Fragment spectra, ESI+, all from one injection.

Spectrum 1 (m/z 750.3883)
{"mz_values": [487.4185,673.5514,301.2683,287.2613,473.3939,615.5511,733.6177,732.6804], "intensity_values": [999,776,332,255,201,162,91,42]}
Ion formula C35H60NO16+; adduct and structure open. This scan alone may not settle the call. RT 9.7 min.

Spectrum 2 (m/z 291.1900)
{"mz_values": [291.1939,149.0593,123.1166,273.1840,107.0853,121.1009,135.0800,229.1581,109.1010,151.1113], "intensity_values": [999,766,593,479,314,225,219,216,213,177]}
By mass alone: 123.1166 C9H15+, 121.1009 C9H13+, 109.1010 C8H13+, 107.0853 C8H11+. RT 10.3 min.

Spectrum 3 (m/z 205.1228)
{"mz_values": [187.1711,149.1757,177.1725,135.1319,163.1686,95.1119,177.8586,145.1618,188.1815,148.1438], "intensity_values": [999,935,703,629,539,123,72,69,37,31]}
Ion formula C13H17O2+; adduct and structure open. This scan alone may not settle the call. Some main peaks are unassigned, so the spectrum may be mixed. RT 9.4 min.

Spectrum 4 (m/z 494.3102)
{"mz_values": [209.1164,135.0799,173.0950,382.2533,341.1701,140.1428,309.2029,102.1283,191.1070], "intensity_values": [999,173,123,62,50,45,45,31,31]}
Tentatively CCCCOCCOCC(O)COc1ccc(C(C)(C)c2ccc(OCC(O)CO)cc2)cc1 or a related isomer (C27H40O7, [M+NH4]+). Likely class: Benzene and substituted derivatives. (p = 0.53). RT 9.3 min.
Peak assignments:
- m/z 209.1164 C12H17O3+
- m/z 173.0950 C12H13O+
- m/z 135.0799 C9H11O+
Ranked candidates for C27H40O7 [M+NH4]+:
- CCCCOCCOCC(O)COc1ccc(C(C)(C)c2ccc(OCC(O)CO)cc2)cc1 (45%)
- other (55%)

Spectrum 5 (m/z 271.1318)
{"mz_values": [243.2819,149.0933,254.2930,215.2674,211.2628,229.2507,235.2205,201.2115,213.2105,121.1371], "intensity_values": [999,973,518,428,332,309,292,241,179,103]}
Ion formula C17H19O3+; adduct and structure open. This scan alone may not settle the call. Some main peaks are unassigned, so the spectrum may be mixed. RT 11.5 min.

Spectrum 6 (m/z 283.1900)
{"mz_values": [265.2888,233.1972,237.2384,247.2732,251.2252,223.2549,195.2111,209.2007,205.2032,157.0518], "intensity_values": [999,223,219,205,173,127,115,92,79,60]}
Ion formula probably C16H27O4+. This scan alone may not settle the call. Some main peaks are unassigned, so the spectrum may be mixed. RT 10.5 min.

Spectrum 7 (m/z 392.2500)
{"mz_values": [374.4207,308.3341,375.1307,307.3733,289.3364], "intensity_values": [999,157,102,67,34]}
Ion formula C21H34N3O4+; adduct and structure open. This scan alone may not settle the call. Some main peaks are unassigned, so the spectrum may be mixed. RT 11.8 min.

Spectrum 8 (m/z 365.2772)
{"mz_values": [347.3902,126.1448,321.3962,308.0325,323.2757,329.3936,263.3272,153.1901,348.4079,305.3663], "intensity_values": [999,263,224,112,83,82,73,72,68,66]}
Ion formula C19H38N2NaO3+; adduct and structure open. This scan alone may not settle the call. Some main peaks are unassigned, so the spectrum may be mixed. RT 9.5 min.

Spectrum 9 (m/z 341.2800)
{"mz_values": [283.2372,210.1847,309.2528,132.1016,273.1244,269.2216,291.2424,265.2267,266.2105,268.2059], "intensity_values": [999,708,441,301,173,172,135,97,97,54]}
Candidate ion formulas, none certain: C19H37N2O3+ (76% of fragment height). Losses from the precursor: CH4O to 309.2528. RT 9.5 min.

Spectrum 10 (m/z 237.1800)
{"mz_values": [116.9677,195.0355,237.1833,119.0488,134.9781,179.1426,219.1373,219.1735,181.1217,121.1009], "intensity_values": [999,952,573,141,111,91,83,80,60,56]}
Unassigned. RT 10.3 min.

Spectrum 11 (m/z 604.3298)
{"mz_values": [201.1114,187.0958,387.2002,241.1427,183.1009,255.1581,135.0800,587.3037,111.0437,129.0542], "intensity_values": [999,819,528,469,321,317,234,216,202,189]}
Ion formula probably C29H50NO12+. (p = 0.60). RT 10.3 min.
Peak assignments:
- m/z 587.3037 C29H47O12+ loss of NH3
- m/z 387.2002 C19H31O8+
- m/z 255.1581 C14H23O4+
- m/z 241.1427 C13H21O4+
- m/z 201.1114 C10H17O4+
- m/z 187.0958 C9H15O4+
- m/z 183.1009 C10H15O3+
- m/z 135.0800 C9H11O+
- m/z 129.0542 C6H9O3+
- m/z 111.0437 C6H7O2+

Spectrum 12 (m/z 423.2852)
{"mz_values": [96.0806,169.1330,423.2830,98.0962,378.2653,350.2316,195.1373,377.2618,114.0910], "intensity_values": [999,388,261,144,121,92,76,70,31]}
Candidate ion formulas, none certain: C23H39N2O5+ (94% of fragment height). Losses from the precursor: CH3NO to 378.2653. By mass alone: 98.0962 C6H12N+, 96.0806 C6H10N+. RT 10.0 min.

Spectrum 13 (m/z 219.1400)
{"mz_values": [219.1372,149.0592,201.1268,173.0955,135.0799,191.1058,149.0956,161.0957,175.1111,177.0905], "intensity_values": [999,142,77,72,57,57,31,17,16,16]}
Likely formula C14H18O2 ([M+H]+, ion C14H19O2+). (p = 0.76). RT 11.0 min.
Peak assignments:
- m/z 219.1372 C14H19O2+ (precursor)
- m/z 201.1268 C14H17O+ loss of H2O
- m/z 191.1058 C12H15O2+ loss of C2H4
- m/z 177.0905 C11H13O2+ loss of C3H6
- m/z 175.1111 C12H15O+ loss of C2H4O
- m/z 173.0955 C12H13O+ loss of C2H6O
- m/z 161.0957 C11H13O+ loss of C3H6O
- m/z 149.0956 C10H13O+ loss of C4H6O
- m/z 149.0592 C9H9O2+ loss of C5H10
- m/z 135.0799 C9H11O+ loss of C5H8O

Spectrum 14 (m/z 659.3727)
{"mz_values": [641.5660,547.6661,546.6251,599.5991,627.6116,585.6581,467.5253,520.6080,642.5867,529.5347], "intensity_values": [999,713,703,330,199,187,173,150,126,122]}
Ion formula C32H55N2O12+; adduct and structure open. Another ion of the same compound would help confirm this. Some main peaks are unassigned, so the spectrum may be mixed. RT 9.3 min.

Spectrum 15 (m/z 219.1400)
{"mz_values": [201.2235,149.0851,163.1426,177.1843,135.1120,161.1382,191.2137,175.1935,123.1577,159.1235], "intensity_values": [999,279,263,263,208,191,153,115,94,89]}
By mass alone: 135.1120 C5H15N2O2+. RT 9.5 min.

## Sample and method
Source: Homo sapiens
Mass spectrometer: LTQ Orbitrap Velos
Study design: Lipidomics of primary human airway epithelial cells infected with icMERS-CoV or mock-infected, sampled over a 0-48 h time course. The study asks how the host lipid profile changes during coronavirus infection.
Material: primary human airway epithelial cells
Method: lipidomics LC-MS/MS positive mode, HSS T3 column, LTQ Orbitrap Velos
Time: 24 h
Treatment: icMERS-CoV infection
Title: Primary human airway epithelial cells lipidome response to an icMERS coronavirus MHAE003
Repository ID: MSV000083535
